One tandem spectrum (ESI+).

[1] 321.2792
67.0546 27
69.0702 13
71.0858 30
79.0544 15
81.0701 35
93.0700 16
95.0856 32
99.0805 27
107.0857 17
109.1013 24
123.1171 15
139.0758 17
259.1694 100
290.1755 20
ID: Likely formula C21H36O2 ([M+H]+, ion C21H37O2+). Observed at 4.9 min.
Candidates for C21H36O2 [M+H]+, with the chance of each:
  prop-2-enyl octadeca-2,4-dienoate, C=CCOC(=O)C=CC=CCCCCCCCCCCCCC (0.05)
  [(2E,6E)-3,7,11-trimethyldodeca-2,6,10-trienyl] hexanoate, CCCCCC(=O)OCC=C(C)CCC=C(C)CCC=C(C)C (0.04)
  henicosa-1,20-diene-10,12-dione, C=CCCCCCCCC(=O)CC(=O)CCCCCCCC=C (0.03)
  other (0.88)
Annotated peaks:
  67.0546 C5H7+
  69.0702 C5H9+
  71.0858 C5H11+
  79.0544 C6H7+
  81.0701 C6H9+
  93.0700 C7H9+
  95.0856 C7H11+
  99.0805 C6H11O+
  107.0857 C8H11+
  109.1013 C8H13+
  123.1171 C9H15+ loss of C12H22O2
  139.0758 C8H11O2+ loss of C13H26

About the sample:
Organism or sample type: Homo sapiens
Mass spectrometer: Q Exactive
Study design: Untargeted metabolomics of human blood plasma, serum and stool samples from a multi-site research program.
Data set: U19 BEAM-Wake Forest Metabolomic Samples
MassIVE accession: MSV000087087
